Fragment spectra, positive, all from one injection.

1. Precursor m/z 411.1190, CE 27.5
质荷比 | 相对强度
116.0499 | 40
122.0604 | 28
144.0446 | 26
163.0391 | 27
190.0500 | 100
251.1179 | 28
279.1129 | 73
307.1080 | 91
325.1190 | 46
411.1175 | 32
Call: Neutral losses: C3H2O3 to 325.1190. Tentative formulas, best first: C21H19N2O7+ (93% of fragment height). If right, neutral C21H18N2O7, [M+H]+. Assuming C21H19N2O7+: assigned ions: 325.1190 C18H17N2O4+, 307.1080 C18H15N2O3+, 279.1129 C17H15N2O2+, 251.1179 C16H15N2O+, 190.0500 C10H8NO3+, 163.0391 C9H7O3+, 144.0446 C9H6NO+, 122.0604 C7H8NO+, 116.0499 C8H6N+. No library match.

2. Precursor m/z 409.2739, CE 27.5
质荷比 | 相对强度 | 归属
81.0706 | 42 | C6H9+
91.0549 | 41 | C7H7+
93.0705 | 61 | C7H9+
95.0498 | 49 | C6H7O+
95.0862 | 50 | C7H11+
105.0704 | 100 | C8H9+
119.0858 | 71 | C9H11+
145.1013 | 46 | C11H13+
147.1168 | 46 | C11H15+
221.1537 | 71 | C14H21O2+
Call: Likely formula C27H36O3 ([M+H]+, ion C27H37O3+).
Ranked candidates for C27H36O3 [M+H]+: 0.23 Apo-10'-violaxanthal, CC(C=CC=O)=CC=CC=C(C)C=CC=C(C)C=CC12OC1(C)CC(O)CC2(C)C; 0.05 CC(C=CC=O)=CC=CC=C(C)C=CC=C(C)C1C=C2C(C)(C)CC(O)CC2(C)O1 (in silico); 0.03 CC(=O)CCCC(C)(C)C(=O)C=CC(C)=CC=CC(C)=CC=CC=C(C)C=CC=O; 0.69 other

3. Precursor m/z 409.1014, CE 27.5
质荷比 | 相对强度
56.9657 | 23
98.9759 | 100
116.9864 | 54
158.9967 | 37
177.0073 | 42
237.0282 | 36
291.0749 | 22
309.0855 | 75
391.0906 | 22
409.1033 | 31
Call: Reads as calcium adduct ion (CaC14H25O11+).

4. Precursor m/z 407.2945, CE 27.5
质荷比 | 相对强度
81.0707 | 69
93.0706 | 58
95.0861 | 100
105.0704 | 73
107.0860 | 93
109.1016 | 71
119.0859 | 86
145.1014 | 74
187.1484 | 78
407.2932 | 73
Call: Tentative formulas, best first: C28H39O2+ (90% of fragment height). Assuming C28H39O2+: assigned ions: 187.1484 C14H19+, 145.1014 C11H13+, 119.0859 C9H11+, 109.1016 C8H13+, 107.0860 C8H11+, 105.0704 C8H9+, 95.0861 C7H11+, 93.0706 C7H9+, 81.0707 C6H9+. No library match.

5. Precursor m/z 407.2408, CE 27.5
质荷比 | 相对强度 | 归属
81.0706 | 10 | C6H9+
95.0861 | 11 | C7H11+
105.0704 | 10 | C8H9+
107.0859 | 10 | C8H11+
119.0860 | 10 | C9H11+
121.1015 | 8 | C9H13+
133.1016 | 7 | C10H13+
145.1011 | 9 | C11H13+
187.1481 | 10 | C14H19+
407.2410 | 100 | C21H36NaO6+ precursor
Call: Likely formula C21H36O6 ([M+Na]+, ion C21H36NaO6+).

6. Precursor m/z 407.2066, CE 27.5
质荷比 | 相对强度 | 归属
69.0343 | 67 | C4H5O+
95.0863 | 74 | C7H11+
105.0704 | 64 | C8H9+
119.0859 | 91 | C9H11+
121.1014 | 56 | C9H13+
133.1015 | 100 | C10H13+
145.1015 | 53 | C11H13+
175.1483 | 74 | C13H19+
187.1485 | 76 | C14H19+
407.2060 | 63 | C22H31O7+ precursor
Call: Likely formula C22H30O7 ([M+H]+, ion C22H31O7+).

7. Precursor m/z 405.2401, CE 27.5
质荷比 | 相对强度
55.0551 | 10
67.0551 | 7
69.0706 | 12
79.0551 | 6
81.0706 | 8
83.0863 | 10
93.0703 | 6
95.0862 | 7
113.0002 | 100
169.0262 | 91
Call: Low-mass fragments fit 95.0862 C7H11+, 93.0703 C7H9+. Tentative formulas, best first: C20H38O6P+ (62% of fragment height). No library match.

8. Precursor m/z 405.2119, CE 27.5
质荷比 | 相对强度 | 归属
69.0343 | 13 | C4H5O+
85.0291 | 43 | C4H5O2+
97.0290 | 13 | C5H5O2+
101.0602 | 12 | C5H9O2+
121.1014 | 13 | C9H13+
127.0392 | 13 | C6H7O3+
127.0756 | 19 | C7H11O2+
139.1119 | 30 | C9H15O+
181.1225 | 16 | C11H17O2+
199.1330 | 100 | C11H19O3+
Call: Likely formula C19H32O9 ([M+H]+, ion C19H33O9+).

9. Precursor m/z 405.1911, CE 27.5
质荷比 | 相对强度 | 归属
105.0705 | 45 | C8H9+
119.0861 | 48 | C9H11+
131.0859 | 45 | C10H11+
133.1013 | 95 | C10H13+
137.0599 | 39 | C8H9O2+
145.1015 | 44 | C11H13+
173.1328 | 38 | C13H17+
185.1327 | 47 | C14H17+
199.1487 | 37 | C15H19+
233.0812 | 100 | C13H13O4+
Call: Likely formula C22H28O7 ([M+H]+, ion C22H29O7+).

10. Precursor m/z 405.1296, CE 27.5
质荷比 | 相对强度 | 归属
211.0864 | 18 | C13H11N2O+
239.0816 | 37 | C14H11N2O2+
245.1285 | 43 | C14H17N2O2+
253.0975 | 25 | C15H13N2O2+
281.0921 | 22 | C16H13N2O3+
299.1028 | 43 | C16H15N2O4+
309.0869 | 39 | C17H13N2O4+ loss of C2H8O4
327.0975 | 63 | C17H15N2O5+ loss of C2H6O3
345.1082 | 100 | C17H17N2O6+ loss of C2H4O2
373.1031 | 76 | C18H17N2O7+ loss of CH4O
Call: Likely formula C19H20N2O8 ([M+H]+, ion C19H21N2O8+).

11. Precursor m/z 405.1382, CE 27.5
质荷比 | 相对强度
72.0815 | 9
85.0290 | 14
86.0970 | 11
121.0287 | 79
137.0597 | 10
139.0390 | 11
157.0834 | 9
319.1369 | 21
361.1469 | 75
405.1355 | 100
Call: Low-mass fragments fit 139.0390 C7H7O3+, 86.0970 C5H12N+, 85.0290 C4H5O2+. Formula: undetermined. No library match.

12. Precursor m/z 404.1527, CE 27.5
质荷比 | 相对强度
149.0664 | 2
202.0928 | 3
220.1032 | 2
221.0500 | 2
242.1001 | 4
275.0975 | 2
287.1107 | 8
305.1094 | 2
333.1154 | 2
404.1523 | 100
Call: Neutral losses: C6H10O5 to 242.1001. Formula: undetermined. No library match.

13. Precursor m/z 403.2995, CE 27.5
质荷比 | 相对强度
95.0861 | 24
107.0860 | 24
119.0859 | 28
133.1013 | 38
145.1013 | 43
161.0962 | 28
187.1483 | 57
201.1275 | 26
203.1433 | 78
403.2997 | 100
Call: Tentative formulas, best first: C29H39O+ (100% of fragment height); C21H43N2O3S+ (100% of fragment height). Assuming C29H39O+: fragment formulas: 203.1433 C14H19O+, 201.1275 C14H17O+, 187.1483 C14H19+, 161.0962 C11H13O+, 145.1013 C11H13+, 133.1013 C10H13+, 119.0859 C9H11+, 107.0860 C8H11+, 95.0861 C7H11+. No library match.

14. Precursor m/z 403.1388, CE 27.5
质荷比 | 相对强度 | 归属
55.0187 | 36 | C3H3O+
103.0547 | 20 | C8H7+
131.0495 | 36 | C9H7O+
137.0599 | 100 | C8H9O2+
151.0392 | 19 | C8H7O3+
167.0708 | 24 | C9H11O3+
181.0497 | 62 | C9H9O4+
191.0706 | 15 | C11H11O3+
251.0916 | 33 | C13H15O5+
403.1389 | 54 | C21H23O8+ precursor
Call: Likely formula C21H22O8 ([M+H]+, ion C21H23O8+).

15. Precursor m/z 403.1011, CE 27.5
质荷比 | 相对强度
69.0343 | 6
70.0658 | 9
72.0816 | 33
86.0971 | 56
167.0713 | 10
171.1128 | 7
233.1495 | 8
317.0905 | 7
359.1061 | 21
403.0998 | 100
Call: Low-mass fragments fit 171.1128 C8H15N2O2+, 86.0971 C5H12N+. Often a marker: 86.0971 (leucine or isoleucine immonium); isomers are possible. Formula: undetermined. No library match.

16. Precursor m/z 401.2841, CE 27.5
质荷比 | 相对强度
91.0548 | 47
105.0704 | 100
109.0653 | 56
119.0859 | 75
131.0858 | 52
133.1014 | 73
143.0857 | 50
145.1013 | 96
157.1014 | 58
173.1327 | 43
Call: Tentative formulas, best first: C29H37O+ (93% of fragment height); C21H41N2O3S+ (96% of fragment height). Assuming C29H37O+: main product ions: 173.1327 C13H17+, 157.1014 C12H13+, 145.1013 C11H13+, 143.0857 C11H11+, 133.1014 C10H13+, 131.0858 C10H11+, 119.0859 C9H11+, 109.0653 C7H9O+, 105.0704 C8H9+, 91.0548 C7H7+. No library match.

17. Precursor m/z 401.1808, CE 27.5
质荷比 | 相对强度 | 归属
69.0343 | 43 | C4H5O+
79.0550 | 44 | C6H7+
81.0343 | 64 | C5H5O+
81.0707 | 92 | C6H9+
95.0497 | 45 | C6H7O+
105.0704 | 48 | C8H9+
107.0860 | 43 | C8H11+
109.0652 | 46 | C7H9O+
119.0859 | 86 | C9H11+
123.0444 | 100 | C7H7O2+
Call: Likely formula C19H28O9 ([M+H]+, ion C19H29O9+).

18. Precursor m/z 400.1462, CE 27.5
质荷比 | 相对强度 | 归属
57.0345 | 2 | 
69.0343 | 2 | 
85.0291 | 3 | 
97.0291 | 2 | 
107.0497 | 2 | 
115.0396 | 1 | 
119.0356 | 1 | 
136.0620 | 100 | C5H6N5+
268.1042 | 8 | C10H14N5O4+
400.1479 | 3 | C15H22N5O8+ precursor
Call: [M+H]+ of C15H21N5O8; a weak lead is Nc1ncnc2c1ncn2C1OC(COC2OC(CO)C(O)C2O)C(O)C1O or something close to it. Likely class: Purine nucleosides.
Ranked candidates for C15H21N5O8 [M+H]+: 0.34 Nc1ncnc2c1ncn2C1OC(COC2OC(CO)C(O)C2O)C(O)C1O; 0.18 Nc1ncnc2c1ncn2C1OC(CO)C(OC2OC(CO)C(O)C2O)C1O; 0.11 Nc1ncnc2c1ncn2C1OC(CO)C(O)C1OC1OC(CO)C(O)C1O; 0.04 Nc1ncnc2c1ncn2C1OC(COC2OCC(O)C(O)C2O)C(O)C1O; 0.04 OCC1OC(Nc2ncnc3c2ncn3C2OC(CO)C(O)C2O)C(O)C1O; 0.29 other

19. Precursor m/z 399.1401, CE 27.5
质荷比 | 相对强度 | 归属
69.0344 | 45 | C4H5O+
81.0342 | 32 | C5H5O+
85.0291 | 50 | C4H5O2+
87.0083 | 29 | C3H3O3+
97.0290 | 70 | C5H5O2+
99.0447 | 27 | C5H7O2+
105.0186 | 21 | C3H5O4+
127.0392 | 100 | C6H7O3+
145.0497 | 58 | C6H9O4+
231.0502 | 83 | C9H11O7+
Call: [M+NH4]+ of C17H19NO9; a weak lead is N#CC(OC1OC(COC(=O)CC(=O)O)C(O)C(O)C1O)c1ccccc1 or something close to it.
Ranked candidates for C17H19NO9 [M+NH4]+: 0.69 N#CC(OC1OC(COC(=O)CC(=O)O)C(O)C(O)C1O)c1ccccc1; 0.31 other

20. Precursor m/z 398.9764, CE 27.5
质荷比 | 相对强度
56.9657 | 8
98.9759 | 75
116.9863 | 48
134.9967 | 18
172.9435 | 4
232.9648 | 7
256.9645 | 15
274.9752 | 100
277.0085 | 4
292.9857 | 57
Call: Reads as inorganic or metal-containing ion.

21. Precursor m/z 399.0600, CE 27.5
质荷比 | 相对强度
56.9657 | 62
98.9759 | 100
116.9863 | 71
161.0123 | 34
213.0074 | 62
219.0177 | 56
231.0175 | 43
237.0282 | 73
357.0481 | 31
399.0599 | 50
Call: Reads as calcium adduct ion (CaC15H19O10+).

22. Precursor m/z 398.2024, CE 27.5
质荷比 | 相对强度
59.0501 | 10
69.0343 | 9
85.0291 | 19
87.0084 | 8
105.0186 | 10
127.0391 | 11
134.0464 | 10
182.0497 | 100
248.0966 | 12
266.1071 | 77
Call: Likely formula C16H28O10 ([M+NH4]+, ion C16H32NO10+).

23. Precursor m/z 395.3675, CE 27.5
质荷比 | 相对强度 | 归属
69.0708 | 32 | C5H9+
81.0706 | 52 | C6H9+
95.0861 | 31 | C7H11+
105.0704 | 29 | C8H9+
109.1016 | 24 | C8H13+
133.1014 | 29 | C10H13+
145.1013 | 52 | C11H13+
147.1169 | 28 | C11H15+
159.1169 | 39 | C12H15+
395.3673 | 100 | C29H47+ precursor
Call: Likely formula C29H50O2 ([M+H-2H2O]+, ion C29H47+).

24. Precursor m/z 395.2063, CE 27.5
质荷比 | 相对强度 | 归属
81.0342 | 9 | C5H5O+
91.0548 | 17 | C7H7+
107.0860 | 12 | C8H11+
109.0288 | 8 | C6H5O2+
119.0496 | 28 | C8H7O+
121.1014 | 10 | C9H13+
133.1014 | 58 | C10H13+
137.0962 | 41 | C9H13O+
147.0442 | 100 | C9H7O2+
191.1431 | 10 | C13H19O+
Call: Best ion formula, uncertain: C21H31O7+.

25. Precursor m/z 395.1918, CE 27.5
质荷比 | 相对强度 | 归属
69.0342 | 15 | C4H5O+
69.0708 | 53 | C5H9+
81.0341 | 15 | C5H5O+
85.0293 | 19 | C4H5O2+
91.0549 | 15 | C7H7+
97.0290 | 11 | C5H5O2+
111.1174 | 22 | C8H15+
119.0496 | 25 | C8H7O+
129.1276 | 15 | C8H17O+
147.0442 | 100 | C9H7O2+
Call: Likely formula C17H30O10 ([M+H]+, ion C17H31O10+).

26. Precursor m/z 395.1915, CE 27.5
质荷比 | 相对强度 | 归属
69.0342 | 17 | C4H5O+
69.0708 | 54 | C5H9+
81.0342 | 17 | C5H5O+
85.0292 | 27 | C4H5O2+
91.0548 | 17 | C7H7+
97.0291 | 17 | C5H5O2+
119.0493 | 28 | C8H7O+
127.0394 | 24 | C6H7O3+
129.1278 | 34 | C8H17O+
147.0443 | 100 | C9H7O2+
Call: Likely formula C17H30O10 ([M+H]+, ion C17H31O10+).

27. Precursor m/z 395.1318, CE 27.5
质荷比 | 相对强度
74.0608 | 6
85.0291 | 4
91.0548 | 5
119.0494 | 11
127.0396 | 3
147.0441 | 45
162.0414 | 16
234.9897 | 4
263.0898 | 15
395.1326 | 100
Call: Neutral losses: C5H8O4 to 263.0898. Low-mass fragments fit 162.0414 C6H4N5O+, 127.0396 C6H7O3+, 91.0548 C7H7+, 85.0291 C4H5O2+. Formula: undetermined. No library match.

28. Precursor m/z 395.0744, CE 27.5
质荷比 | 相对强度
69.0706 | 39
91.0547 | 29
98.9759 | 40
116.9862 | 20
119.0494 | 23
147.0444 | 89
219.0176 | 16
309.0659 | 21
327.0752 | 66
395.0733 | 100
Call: Low-mass fragments fit 91.0547 C7H7+. Often a marker: 91.0547 (benzyl or tropylium); isomers are possible. Formula: undetermined. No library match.

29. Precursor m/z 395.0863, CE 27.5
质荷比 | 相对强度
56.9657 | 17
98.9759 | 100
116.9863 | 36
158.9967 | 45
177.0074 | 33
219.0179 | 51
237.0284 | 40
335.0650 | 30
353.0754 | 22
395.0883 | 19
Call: Reads as calcium adduct ion (CaC13H23O11+).

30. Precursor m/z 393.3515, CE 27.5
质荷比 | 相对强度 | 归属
55.0551 | 37 | C4H7+
57.0708 | 22 | C4H9+
69.0708 | 39 | C5H9+
81.0706 | 49 | C6H9+
83.0862 | 100 | C6H11+
95.0862 | 16 | C7H11+
145.1014 | 17 | C11H13+
157.1016 | 23 | C12H13+
295.2414 | 19 | 
393.3515 | 86 | C29H45+ precursor
Call: Best ion formula, uncertain: C29H45+.
Ranked candidates: 0.08 7alpha-Hydroxystigmasterol, CCC(C=CC(C)C1CCC2C3C(O)C=C4CC(O)CCC4(C)C3CCC12C)C(C)C as [M+H-2H2O]+; 0.05 CCC(C=CC(C)C1CCC2C3C=CC4=CC=CCC4(C)C3CCC12C)C(C)C as [M+H]+; 0.05 CCC(C=CC(C)C1CCC2C3CC=C4CC(O)CC(O)C4(C)C3CCC12C)C(C)C as [M+H-2H2O]+; 0.82 other

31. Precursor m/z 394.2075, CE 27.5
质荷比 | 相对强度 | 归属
72.0816 | 19 | 
81.0707 | 17 | C6H9+
91.0549 | 22 | C7H7+
119.0496 | 21 | C8H7O+
120.0811 | 20 | 
123.0444 | 31 | C7H7O2+
137.0599 | 100 | C8H9O2+
147.0442 | 90 | C9H7O2+
179.1069 | 52 | C11H15O2+
197.1174 | 55 | C11H17O3+
Call: Best ion formula, uncertain: C17H32NO9+.

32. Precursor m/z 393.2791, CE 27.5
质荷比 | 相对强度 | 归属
81.0707 | 70 | C6H9+
91.0550 | 48 | C7H7+
93.0706 | 88 | C7H9+
95.0862 | 69 | C7H11+
105.0705 | 100 | C8H9+
107.0862 | 54 | C8H11+
119.0860 | 89 | C9H11+
133.1016 | 53 | C10H13+
145.1014 | 71 | C11H13+
157.1016 | 56 | C12H13+
Call: Likely formula C27H36O2 ([M+H]+, ion C27H37O2+).
Ranked candidates for C27H36O2 [M+H]+: 0.37 3-hydroxy-10'-apo-alpha-carotenal, CC(C=CC=O)=CC=CC=C(C)C=CC=C(C)C=CC1C(C)=CC(O)CC1(C)C; 0.63 other

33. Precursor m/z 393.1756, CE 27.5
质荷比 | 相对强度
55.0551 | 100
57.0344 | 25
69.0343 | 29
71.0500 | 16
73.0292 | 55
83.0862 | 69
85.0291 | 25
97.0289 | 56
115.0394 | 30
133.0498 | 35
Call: Low-mass fragments fit 133.0498 C5H9O4+, 115.0394 C5H7O3+, 97.0289 C5H5O2+, 85.0291 C4H5O2+, 83.0862 C6H11+. Formula: undetermined. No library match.

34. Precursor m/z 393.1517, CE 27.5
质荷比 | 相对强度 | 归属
204.0887 | 6 | C9H10N5O+
216.0881 | 100 | 
225.0647 | 12 | 
230.1041 | 10 | C11H12N5O+
240.0881 | 59 | 
246.0989 | 7 | C11H12N5O2+
268.0825 | 6 | C12H14NO6+
300.1093 | 56 | C14H14N5O3+ loss of C2H7NO3
361.1259 | 6 | C15H17N6O5+ loss of CH4O
393.1516 | 23 | C16H21N6O6+ precursor
Call: Tentatively COC(=O)NC(C(=O)OC)C(O)Cc1c(C)nc2n(C)c3nc[nH]c3c(=O)n12 (C16H20N6O6, [M+H]+).
Ranked candidates for C16H20N6O6 [M+H]+: 0.66 COC(=O)NC(C(=O)OC)C(O)Cc1c(C)nc2n(C)c3nc[nH]c3c(=O)n12; 0.03 COC(=O)NC(CC(O)c1c(C)nc2n(C)c3nc[nH]c3c(=O)n12)C(=O)OC (in silico); 0.31 other

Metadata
Species named by the depositors: Perilla frutescens
MS platform: Q Exactive
Data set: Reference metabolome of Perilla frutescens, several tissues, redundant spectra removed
